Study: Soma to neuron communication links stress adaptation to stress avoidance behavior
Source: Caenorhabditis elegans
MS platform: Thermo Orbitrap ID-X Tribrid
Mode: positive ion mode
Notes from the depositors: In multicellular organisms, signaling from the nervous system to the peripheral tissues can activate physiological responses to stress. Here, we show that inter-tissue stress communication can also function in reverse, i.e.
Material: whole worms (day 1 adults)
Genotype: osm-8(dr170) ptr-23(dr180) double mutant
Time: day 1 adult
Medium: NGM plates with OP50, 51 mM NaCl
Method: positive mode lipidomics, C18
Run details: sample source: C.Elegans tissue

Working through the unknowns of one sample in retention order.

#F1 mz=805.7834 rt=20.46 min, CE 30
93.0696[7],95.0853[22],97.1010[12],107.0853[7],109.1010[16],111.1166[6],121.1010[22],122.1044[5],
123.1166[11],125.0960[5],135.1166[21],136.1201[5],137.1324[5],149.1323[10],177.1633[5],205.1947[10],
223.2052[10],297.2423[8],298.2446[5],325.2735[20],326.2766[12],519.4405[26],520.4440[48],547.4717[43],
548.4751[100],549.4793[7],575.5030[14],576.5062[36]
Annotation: By mass alone: 149.1323 C11H17+, 135.1166 C10H15+, 125.0960 C8H13O+, 123.1166 C9H15+, 121.1010 C9H13+, 111.1166 C8H15+, 109.1010 C8H13+, 107.0853 C8H11+, 97.1010 C7H13+, 95.0853 C7H11+, 93.0696 C7H9+. No formula scored well. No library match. The spectrum may be mixed.

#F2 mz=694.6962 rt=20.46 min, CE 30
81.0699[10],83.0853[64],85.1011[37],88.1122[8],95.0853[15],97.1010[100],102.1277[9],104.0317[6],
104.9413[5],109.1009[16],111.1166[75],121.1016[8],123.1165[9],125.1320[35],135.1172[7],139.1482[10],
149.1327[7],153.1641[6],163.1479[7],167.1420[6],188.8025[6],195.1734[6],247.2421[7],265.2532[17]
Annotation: Best ion formula, uncertain: C45H90NO3+. The selected precursor is its M+2 isotope peak. The spectrum may be mixed.

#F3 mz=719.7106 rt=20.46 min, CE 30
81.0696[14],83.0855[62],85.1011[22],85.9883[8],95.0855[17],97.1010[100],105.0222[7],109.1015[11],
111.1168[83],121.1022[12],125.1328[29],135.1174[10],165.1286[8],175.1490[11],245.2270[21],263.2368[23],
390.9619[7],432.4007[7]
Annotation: By mass alone: 111.1168 C8H15+, 97.1010 C7H13+, 95.0855 C7H11+, 85.1011 C6H13+, 83.0855 C6H11+, 81.0696 C6H9+. No formula scored well. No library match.

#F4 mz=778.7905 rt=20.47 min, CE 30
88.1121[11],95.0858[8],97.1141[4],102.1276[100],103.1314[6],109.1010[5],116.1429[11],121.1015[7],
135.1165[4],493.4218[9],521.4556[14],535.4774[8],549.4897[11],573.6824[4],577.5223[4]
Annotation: By mass alone: 116.1429 C7H18N+, 109.1010 C8H13+, 102.1276 C6H16N+, 95.0858 C7H11+, 88.1121 C5H14N+. No formula scored well. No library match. The spectrum may be mixed.

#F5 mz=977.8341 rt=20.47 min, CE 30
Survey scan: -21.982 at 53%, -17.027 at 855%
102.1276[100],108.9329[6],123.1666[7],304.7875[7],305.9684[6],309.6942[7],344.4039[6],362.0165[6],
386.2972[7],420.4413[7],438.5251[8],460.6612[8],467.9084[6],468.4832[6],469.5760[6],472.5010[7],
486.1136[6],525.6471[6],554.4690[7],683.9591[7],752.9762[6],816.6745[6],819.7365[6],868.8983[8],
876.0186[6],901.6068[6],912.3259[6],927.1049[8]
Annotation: Best ion formula, uncertain: C63H110NO6+. The selected precursor is its M+1 isotope peak.

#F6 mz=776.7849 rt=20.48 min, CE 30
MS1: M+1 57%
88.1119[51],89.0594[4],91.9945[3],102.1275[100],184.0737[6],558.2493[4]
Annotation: By mass alone: 102.1275 C6H16N+, 88.1119 C5H14N+. No formula scored well. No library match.

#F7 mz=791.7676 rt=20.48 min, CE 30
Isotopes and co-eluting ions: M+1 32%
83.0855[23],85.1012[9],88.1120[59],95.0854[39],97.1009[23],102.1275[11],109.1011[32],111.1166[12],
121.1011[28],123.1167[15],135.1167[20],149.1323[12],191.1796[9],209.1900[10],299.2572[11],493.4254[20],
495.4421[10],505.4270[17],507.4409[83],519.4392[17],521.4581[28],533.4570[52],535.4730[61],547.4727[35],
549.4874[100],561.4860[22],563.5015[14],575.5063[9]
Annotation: By mass alone: 149.1323 C11H17+, 135.1167 C10H15+, 123.1167 C9H15+, 121.1011 C9H13+, 111.1166 C8H15+, 109.1011 C8H13+, 102.1275 C6H16N+, 97.1009 C7H13+, 95.0854 C7H11+, 88.1120 C5H14N+, 85.1012 C6H13+, 83.0855 C6H11+. No formula scored well. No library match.

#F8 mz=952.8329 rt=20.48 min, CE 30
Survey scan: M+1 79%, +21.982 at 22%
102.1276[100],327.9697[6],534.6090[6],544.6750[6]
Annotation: Best ion formula, uncertain: C61H110NO6+. Likely class: Glycerolipids.

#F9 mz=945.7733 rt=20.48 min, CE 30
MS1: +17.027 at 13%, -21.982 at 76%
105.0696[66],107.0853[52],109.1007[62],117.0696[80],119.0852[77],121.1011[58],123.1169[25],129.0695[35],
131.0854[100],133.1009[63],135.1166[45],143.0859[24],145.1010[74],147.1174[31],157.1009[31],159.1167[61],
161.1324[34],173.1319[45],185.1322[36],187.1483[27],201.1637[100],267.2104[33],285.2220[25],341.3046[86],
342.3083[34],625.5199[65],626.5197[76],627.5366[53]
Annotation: Composition C61H102NO6+; not identified further. Likely class: Glycerolipids. The selected precursor is its M+1 isotope peak.

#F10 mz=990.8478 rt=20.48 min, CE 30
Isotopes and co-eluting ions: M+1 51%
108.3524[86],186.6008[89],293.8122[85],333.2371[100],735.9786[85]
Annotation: Best ion formula, uncertain: C64H112NO6+. A better scan would help confirm this. Some main peaks are unassigned, so the spectrum may be mixed.

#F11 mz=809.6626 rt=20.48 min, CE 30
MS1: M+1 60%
89.9631[5],95.0852[5] "C7H11+",97.1012[3] "C7H13+",109.1011[4] "C8H13+",111.1163[2] "C8H15+",121.1006[3] "C9H13+",135.1167[5] "C10H15+",149.1325[2] "C11H17+",
184.0729[2] "C9H12O4+•",325.2748[5],379.2815[2] "C21H40NaO4+",508.4482[3],509.4499[2],510.4518[2],519.4439[5],536.4758[6],
537.4786[6],538.4799[3],541.4231[10],547.4727[9] "C35H63O4+",548.4728[4],549.4818[5],564.5046[3],565.5117[2],
569.4510[8],575.5020[3] "C37H67O4+",597.4853[4],809.6633[100] "C50H90NaO6+ precursor"
Annotation: Best ion formula, uncertain: C50H90NaO6+.

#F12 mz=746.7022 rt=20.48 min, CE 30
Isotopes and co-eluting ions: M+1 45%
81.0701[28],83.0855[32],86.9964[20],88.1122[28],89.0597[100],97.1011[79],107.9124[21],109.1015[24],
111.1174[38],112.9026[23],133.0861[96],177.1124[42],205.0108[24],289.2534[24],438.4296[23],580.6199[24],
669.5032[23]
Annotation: By mass alone: 133.0861 C6H13O3+, 109.1015 C8H13+, 97.1011 C7H13+, 89.0597 C4H9O2+, 88.1122 C5H14N+, 83.0855 C6H11+, 81.0701 C6H9+. Commonly read as 133.0861 (polyethylene glycol unit), 89.0597 (polyethylene glycol unit), though other structures fit. No formula scored well. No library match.

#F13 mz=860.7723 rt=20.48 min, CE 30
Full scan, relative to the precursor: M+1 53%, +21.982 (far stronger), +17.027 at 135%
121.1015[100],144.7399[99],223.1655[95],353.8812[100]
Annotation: Best ion formula, uncertain: C54H102NO6+. A better scan would help confirm this. Some main peaks are unassigned, so the spectrum may be mixed.

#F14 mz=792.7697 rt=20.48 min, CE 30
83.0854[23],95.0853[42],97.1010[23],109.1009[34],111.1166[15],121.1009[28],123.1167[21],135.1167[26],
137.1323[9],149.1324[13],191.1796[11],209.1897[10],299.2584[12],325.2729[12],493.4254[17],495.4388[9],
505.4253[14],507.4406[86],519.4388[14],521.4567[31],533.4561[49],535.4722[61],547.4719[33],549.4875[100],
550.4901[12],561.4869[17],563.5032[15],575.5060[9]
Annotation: By mass alone: 149.1324 C11H17+, 137.1323 C10H17+, 135.1167 C10H15+, 123.1167 C9H15+, 121.1009 C9H13+, 111.1166 C8H15+, 109.1009 C8H13+, 97.1010 C7H13+, 95.0853 C7H11+, 83.0854 C6H11+. No formula scored well. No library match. The spectrum may be mixed.

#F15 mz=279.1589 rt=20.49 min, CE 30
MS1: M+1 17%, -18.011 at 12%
100.2354[7],115.6304[7],149.0232[100] "C8H5O3+",175.7595[7],189.4574[8],263.9560[7]
Annotation: C16H23O4+; most likely C16H22O4 as [M+H]+. No structure assigned. Likely class: Benzene and substituted derivatives. A better scan would help confirm this.
Candidates for C16H22O4 [M+H]+, with the chance of each: Dibutyl phthalate, CCCCOC(=O)c1ccccc1C(=O)OCCCC: 29%; Diisobutyl phthalate, CC(C)COC(=O)c1ccccc1C(=O)OCC(C)C: 16%; Octyl hydrogen phthalate, CCCCCCCCOC(=O)c1ccccc1C(=O)O: 4%; not listed: 51%

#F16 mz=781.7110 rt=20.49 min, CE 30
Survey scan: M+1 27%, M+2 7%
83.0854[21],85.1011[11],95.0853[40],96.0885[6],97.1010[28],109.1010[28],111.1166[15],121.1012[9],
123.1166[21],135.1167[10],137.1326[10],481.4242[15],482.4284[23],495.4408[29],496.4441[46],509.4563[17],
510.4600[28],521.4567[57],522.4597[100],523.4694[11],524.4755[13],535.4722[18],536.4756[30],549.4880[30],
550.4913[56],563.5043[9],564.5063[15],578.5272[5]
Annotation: Composition C48H94NO6+; not identified further. Likely class: Glycerolipids. The selected precursor is its M+1 isotope peak.

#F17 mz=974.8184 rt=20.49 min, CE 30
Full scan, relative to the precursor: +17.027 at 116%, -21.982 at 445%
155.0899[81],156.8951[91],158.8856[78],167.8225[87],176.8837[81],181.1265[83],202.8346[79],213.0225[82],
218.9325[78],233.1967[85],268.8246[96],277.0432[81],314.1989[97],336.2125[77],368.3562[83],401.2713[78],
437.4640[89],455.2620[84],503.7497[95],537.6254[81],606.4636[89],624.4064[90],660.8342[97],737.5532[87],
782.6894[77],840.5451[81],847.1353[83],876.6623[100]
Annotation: Best ion formula, uncertain: C63H108NO6+. A better scan would help confirm this. Some main peaks are unassigned, so the spectrum may be mixed.

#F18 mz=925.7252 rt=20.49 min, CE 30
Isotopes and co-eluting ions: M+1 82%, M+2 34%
498.1787[8],585.4349[8],623.5017[8],643.4683[8] "C41H64NaO4+",925.7217[100] "C59H98NaO6+ precursor"
Annotation: Best ion formula, uncertain: C59H98NaO6+.

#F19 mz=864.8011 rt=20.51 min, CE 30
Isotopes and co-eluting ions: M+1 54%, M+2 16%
95.0856[4],102.1275[100],259.2049[4] "C18H27O+",285.2219[6],563.4993[4]
Annotation: Best ion formula, uncertain: C54H106NO6+.
